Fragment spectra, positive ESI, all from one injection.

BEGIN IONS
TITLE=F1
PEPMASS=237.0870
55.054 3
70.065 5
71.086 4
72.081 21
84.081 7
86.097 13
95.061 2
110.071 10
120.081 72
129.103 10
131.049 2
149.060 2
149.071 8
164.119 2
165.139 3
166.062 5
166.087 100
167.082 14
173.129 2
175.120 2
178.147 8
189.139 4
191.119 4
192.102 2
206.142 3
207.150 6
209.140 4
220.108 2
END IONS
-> C11H13N2O4+; most likely C11H12N2O4 as [M+H]+. No structure assigned. Likely class: Carboxylic acids and derivatives. A better scan would help confirm this. CE 30.
Annotated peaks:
  70.065 = C4H8N+
  84.081 = C5H10N+
  120.081 = C8H10N+
  149.071 = C8H9N2O+ (C3H4O3 lost)
  166.087 = C9H12NO2+ (C2HNO2 lost)
  167.082 = C8H11N2O2+ (C3H2O2 lost)
Chance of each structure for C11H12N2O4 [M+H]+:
  NC(=O)C(=O)NC(Cc1ccccc1)C(=O)O (in silico) 14%
  not listed 86%

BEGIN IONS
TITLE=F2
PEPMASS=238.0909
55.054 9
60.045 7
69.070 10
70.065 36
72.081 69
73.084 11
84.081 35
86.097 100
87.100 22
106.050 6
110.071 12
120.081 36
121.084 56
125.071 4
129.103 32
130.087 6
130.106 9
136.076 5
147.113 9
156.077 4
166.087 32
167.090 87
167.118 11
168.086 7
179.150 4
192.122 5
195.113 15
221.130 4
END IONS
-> Ion formula probably C11H13N2O4+. What was isolated is the M+1 isotope of that ion. CE 30.

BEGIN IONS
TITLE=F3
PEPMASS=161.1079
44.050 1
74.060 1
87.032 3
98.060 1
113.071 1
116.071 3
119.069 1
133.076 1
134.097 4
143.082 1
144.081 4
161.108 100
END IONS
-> C10H13N2+; most likely C10H12N2 as [M+H]+. No structure assigned. CE 20.

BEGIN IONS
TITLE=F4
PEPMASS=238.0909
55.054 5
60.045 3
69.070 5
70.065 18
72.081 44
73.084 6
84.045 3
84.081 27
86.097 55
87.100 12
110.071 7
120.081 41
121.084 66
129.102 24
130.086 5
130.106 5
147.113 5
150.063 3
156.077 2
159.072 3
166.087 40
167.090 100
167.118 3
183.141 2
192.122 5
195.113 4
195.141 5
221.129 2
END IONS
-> Ion formula C11H13N2O4+; adduct and structure open. What was isolated is the M+1 isotope of that ion. CE 30.

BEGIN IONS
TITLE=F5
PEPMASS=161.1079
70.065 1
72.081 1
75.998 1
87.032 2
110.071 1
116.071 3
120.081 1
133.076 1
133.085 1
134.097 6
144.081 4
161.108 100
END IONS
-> C10H13N2+; most likely C10H12N2 as [M+H]+. No structure assigned. CE 20.
Annotated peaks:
  70.065 = C4H8N+ (C6H5N lost)
  72.081 = C4H10N+ (C6H3N lost)
  120.081 = C8H10N+ (C2H3N lost)
  133.076 = C8H9N2+ (C2H4 lost)
  134.097 = C9H12N+ (HCN lost)
  144.081 = C10H10N+ (NH3 lost)
  161.108 = precursor
Chance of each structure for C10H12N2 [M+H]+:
  Tryptamine, NCCc1c[nH]c2ccccc12 17%
  Anatabine, C1=CCC(c2cccnc2)NC1 8%
  2-(5H-cyclopenta[b]pyridin-7-yl)ethanamine, NCCC1=CCc2cccnc21 7%
  6,12-diazatricyclo[7.2.1.02,7]dodeca-2(7),3,5-triene, c1cnc2c(c1)C1CCC(C2)N1 6%
  4,12-diazatricyclo[7.2.1.02,7]dodeca-2(7),3,5-triene, c1cc2c(cn1)C1CCC(C2)N1 4%
  not listed 58%

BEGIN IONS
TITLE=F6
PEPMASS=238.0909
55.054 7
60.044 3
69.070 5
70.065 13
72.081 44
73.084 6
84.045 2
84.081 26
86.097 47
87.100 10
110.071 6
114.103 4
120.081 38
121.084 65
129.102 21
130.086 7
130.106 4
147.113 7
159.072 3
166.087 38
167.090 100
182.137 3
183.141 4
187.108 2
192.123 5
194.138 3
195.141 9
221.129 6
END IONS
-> Ion formula C11H13N2O4+; adduct and structure open. What was isolated is the M+1 isotope of that ion. CE 30.

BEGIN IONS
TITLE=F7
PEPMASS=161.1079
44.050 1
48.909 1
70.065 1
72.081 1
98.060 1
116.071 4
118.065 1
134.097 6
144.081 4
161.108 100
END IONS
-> C10H13N2+; most likely C10H12N2 as [M+H]+. No structure assigned. CE 20.
Annotated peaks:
  44.050 = C2H6N+
  70.065 = C4H8N+ (C6H5N lost)
  72.081 = C4H10N+ (C6H3N lost)
  118.065 = C8H8N+ (C2H5N lost)
  134.097 = C9H12N+ (HCN lost)
  144.081 = C10H10N+ (NH3 lost)
  161.108 = precursor
Chance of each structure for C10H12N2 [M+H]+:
  Anatabine, C1=CCC(c2cccnc2)NC1 21%
  Tryptamine, NCCc1c[nH]c2ccccc12 8%
  4,12-diazatricyclo[7.2.1.02,7]dodeca-2(7),3,5-triene, c1cc2c(cn1)C1CCC(C2)N1 5%
  (2-methyl-3H-indol-5-yl)methanamine, CC1=Nc2ccc(CN)cc2C1 3%
  not listed 63%

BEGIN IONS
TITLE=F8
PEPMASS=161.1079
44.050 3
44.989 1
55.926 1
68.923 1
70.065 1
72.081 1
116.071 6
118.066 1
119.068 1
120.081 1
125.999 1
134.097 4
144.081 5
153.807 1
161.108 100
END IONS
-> C10H13N2+; most likely C10H12N2 as [M+H]+. No structure assigned. CE 20.
Annotated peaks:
  44.050 = C2H6N+
  70.065 = C4H8N+ (C6H5N lost)
  72.081 = C4H10N+ (C6H3N lost)
  118.066 = C8H8N+ (C2H5N lost)
  120.081 = C8H10N+ (C2H3N lost)
  134.097 = C9H12N+ (HCN lost)
  144.081 = C10H10N+ (NH3 lost)
  161.108 = precursor
Chance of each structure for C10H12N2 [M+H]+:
  6,12-diazatricyclo[7.2.1.02,7]dodeca-2(7),3,5-triene, c1cnc2c(c1)C1CCC(C2)N1 10%
  Anatabine, C1=CCC(c2cccnc2)NC1 5%
  not listed 85%

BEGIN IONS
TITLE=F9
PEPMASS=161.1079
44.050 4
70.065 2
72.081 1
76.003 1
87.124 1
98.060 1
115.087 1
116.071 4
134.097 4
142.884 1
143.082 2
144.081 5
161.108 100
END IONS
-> C10H13N2+; most likely C10H12N2 as [M+H]+. No structure assigned. CE 20.
Annotated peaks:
  44.050 = C2H6N+
  70.065 = C4H8N+ (C6H5N lost)
  72.081 = C4H10N+ (C6H3N lost)
  134.097 = C9H12N+ (HCN lost)
  144.081 = C10H10N+ (NH3 lost)
  161.108 = precursor
Chance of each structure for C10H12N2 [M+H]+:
  Anatabine, C1=CCC(c2cccnc2)NC1 17%
  Tryptamine, NCCc1c[nH]c2ccccc12 8%
  3,12-diazatricyclo[7.2.1.02,7]dodeca-2(7),3,5-triene, c1cnc2c(c1)CC1CCC2N1 6%
  4-methyl-4,5-dihydro-1H-1,3-benzodiazepine, CC1Cc2ccccc2NC=N1 4%
  not listed 65%

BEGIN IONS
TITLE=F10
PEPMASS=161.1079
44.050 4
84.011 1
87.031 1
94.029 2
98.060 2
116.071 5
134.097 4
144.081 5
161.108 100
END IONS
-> C10H13N2+; most likely C10H12N2 as [M+H]+. No structure assigned. CE 20.
Annotated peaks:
  44.050 = C2H6N+
  134.097 = C9H12N+ (HCN lost)
  144.081 = C10H10N+ (NH3 lost)
  161.108 = precursor
Chance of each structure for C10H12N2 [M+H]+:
  Anatabine, C1=CCC(c2cccnc2)NC1 21%
  Tryptamine, NCCc1c[nH]c2ccccc12 8%
  4,12-diazatricyclo[7.2.1.02,7]dodeca-2(7),3,5-triene, c1cc2c(cn1)C1CCC(C2)N1 5%
  (2-methyl-3H-indol-5-yl)methanamine, CC1=Nc2ccc(CN)cc2C1 3%
  not listed 63%

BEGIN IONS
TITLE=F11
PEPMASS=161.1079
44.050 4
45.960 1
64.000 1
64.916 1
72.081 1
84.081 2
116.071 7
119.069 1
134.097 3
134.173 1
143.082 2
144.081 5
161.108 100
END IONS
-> C10H13N2+; most likely C10H12N2 as [M+H]+. No structure assigned. CE 20.
Annotated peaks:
  44.050 = C2H6N+
  72.081 = C4H10N+ (C6H3N lost)
  84.081 = C5H10N+ (C5H3N lost)
  134.097 = C9H12N+ (HCN lost)
  144.081 = C10H10N+ (NH3 lost)
  161.108 = precursor
Chance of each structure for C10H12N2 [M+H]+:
  Anatabine, C1=CCC(c2cccnc2)NC1 21%
  Tryptamine, NCCc1c[nH]c2ccccc12 8%
  4,12-diazatricyclo[7.2.1.02,7]dodeca-2(7),3,5-triene, c1cc2c(cn1)C1CCC(C2)N1 5%
  (2-methyl-3H-indol-5-yl)methanamine, CC1=Nc2ccc(CN)cc2C1 3%
  not listed 63%

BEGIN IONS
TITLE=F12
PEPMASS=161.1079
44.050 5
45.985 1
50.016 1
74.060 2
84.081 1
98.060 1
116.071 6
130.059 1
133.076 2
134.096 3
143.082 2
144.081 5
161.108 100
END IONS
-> C10H13N2+; most likely C10H12N2 as [M+H]+. No structure assigned. CE 20.
Annotated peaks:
  44.050 = C2H6N+
  84.081 = C5H10N+ (C5H3N lost)
  133.076 = C8H9N2+ (C2H4 lost)
  134.096 = C9H12N+ (HCN lost)
  144.081 = C10H10N+ (NH3 lost)
  161.108 = precursor
Chance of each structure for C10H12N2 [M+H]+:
  Anatabine, C1=CCC(c2cccnc2)NC1 22%
  Tryptamine, NCCc1c[nH]c2ccccc12 8%
  4,12-diazatricyclo[7.2.1.02,7]dodeca-2(7),3,5-triene, c1cc2c(cn1)C1CCC(C2)N1 5%
  (2-methyl-3H-indol-5-yl)methanamine, CC1=Nc2ccc(CN)cc2C1 3%
  not listed 62%

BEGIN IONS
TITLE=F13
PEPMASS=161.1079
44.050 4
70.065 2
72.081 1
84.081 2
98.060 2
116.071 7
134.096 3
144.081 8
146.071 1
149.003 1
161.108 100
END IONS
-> C10H13N2+; most likely C10H12N2 as [M+H]+. No structure assigned. CE 20.
Annotated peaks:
  44.050 = C2H6N+
  70.065 = C4H8N+ (C6H5N lost)
  72.081 = C4H10N+ (C6H3N lost)
  84.081 = C5H10N+ (C5H3N lost)
  134.096 = C9H12N+ (HCN lost)
  144.081 = C10H10N+ (NH3 lost)
  161.108 = precursor
Chance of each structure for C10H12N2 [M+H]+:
  Anatabine, C1=CCC(c2cccnc2)NC1 21%
  Tryptamine, NCCc1c[nH]c2ccccc12 8%
  4,12-diazatricyclo[7.2.1.02,7]dodeca-2(7),3,5-triene, c1cc2c(cn1)C1CCC(C2)N1 5%
  (2-methyl-3H-indol-5-yl)methanamine, CC1=Nc2ccc(CN)cc2C1 3%
  not listed 63%

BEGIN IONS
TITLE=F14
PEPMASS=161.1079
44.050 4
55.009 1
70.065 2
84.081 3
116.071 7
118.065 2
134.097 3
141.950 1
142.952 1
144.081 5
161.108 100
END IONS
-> C10H13N2+; most likely C10H12N2 as [M+H]+. No structure assigned. CE 20.
Annotated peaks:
  44.050 = C2H6N+
  70.065 = C4H8N+ (C6H5N lost)
  84.081 = C5H10N+ (C5H3N lost)
  118.065 = C8H8N+ (C2H5N lost)
  134.097 = C9H12N+ (HCN lost)
  144.081 = C10H10N+ (NH3 lost)
  161.108 = precursor
Chance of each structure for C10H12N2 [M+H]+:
  Tryptamine, NCCc1c[nH]c2ccccc12 7%
  (2-methyl-3H-indol-5-yl)methanamine, CC1=Nc2ccc(CN)cc2C1 5%
  not listed 88%

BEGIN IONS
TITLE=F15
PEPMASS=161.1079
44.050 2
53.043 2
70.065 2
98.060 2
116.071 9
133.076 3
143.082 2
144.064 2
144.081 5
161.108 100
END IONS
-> Ion formula probably C10H13N2+. A better scan would help confirm this. CE 20.

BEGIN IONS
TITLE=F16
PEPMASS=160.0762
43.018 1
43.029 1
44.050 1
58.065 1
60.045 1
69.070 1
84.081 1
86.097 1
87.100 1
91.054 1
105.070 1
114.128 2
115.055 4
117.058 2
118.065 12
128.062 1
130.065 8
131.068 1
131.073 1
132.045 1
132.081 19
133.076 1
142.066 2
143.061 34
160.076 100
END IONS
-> C10H10NO+; most likely C10H9NO as [M+H]+. No structure assigned. CE 50.
Annotated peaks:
  115.055 = C9H7+ (CH3NO lost)
  118.065 = C8H8N+ (C2H2O lost)
  130.065 = C9H8N+ (CH2O lost)
  132.081 = C9H10N+ (CO lost)
  142.066 = C10H8N+ (H2O lost)
  160.076 = precursor
Chance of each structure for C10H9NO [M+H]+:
  Indole-3-acetaldehyde, O=CCc1c[nH]c2ccccc12 46%
  not listed 54%

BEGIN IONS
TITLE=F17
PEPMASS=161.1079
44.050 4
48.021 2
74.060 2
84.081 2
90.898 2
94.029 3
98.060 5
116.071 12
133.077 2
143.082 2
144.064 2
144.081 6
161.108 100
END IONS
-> C10H13N2+; most likely C10H12N2 as [M+H]+. No structure assigned. CE 20.

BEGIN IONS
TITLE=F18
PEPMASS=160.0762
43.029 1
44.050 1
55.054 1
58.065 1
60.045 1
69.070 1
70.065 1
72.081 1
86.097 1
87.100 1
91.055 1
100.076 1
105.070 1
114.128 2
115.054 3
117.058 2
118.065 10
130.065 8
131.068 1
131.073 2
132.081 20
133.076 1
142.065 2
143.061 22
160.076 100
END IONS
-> C10H10NO+; most likely C10H9NO as [M+H]+. No structure assigned. CE 50.
Annotated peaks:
  105.070 = C8H9+ (C2HNO lost)
  115.054 = C9H7+ (CH3NO lost)
  117.058 = C8H7N+•
  118.065 = C8H8N+ (C2H2O lost)
  130.065 = C9H8N+ (CH2O lost)
  132.081 = C9H10N+ (CO lost)
  142.065 = C10H8N+ (H2O lost)
  160.076 = precursor
Chance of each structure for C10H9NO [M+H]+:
  Indole-3-acetaldehyde, O=CCc1c[nH]c2ccccc12 46%
  not listed 54%

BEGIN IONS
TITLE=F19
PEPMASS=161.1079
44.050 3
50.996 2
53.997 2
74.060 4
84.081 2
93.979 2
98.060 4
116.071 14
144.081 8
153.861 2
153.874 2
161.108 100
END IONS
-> Ion formula probably C10H13N2+. CE 20.

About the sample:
Organism: Bacteroides uniformis
Instrument: Thermo Orbitrap Exploris 480
Preparation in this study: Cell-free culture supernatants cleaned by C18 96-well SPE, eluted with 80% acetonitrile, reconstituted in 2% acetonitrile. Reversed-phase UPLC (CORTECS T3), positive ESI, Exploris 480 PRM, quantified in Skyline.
Medium: tryptic soy broth
Strain: strain H5
Material: culture supernatant
This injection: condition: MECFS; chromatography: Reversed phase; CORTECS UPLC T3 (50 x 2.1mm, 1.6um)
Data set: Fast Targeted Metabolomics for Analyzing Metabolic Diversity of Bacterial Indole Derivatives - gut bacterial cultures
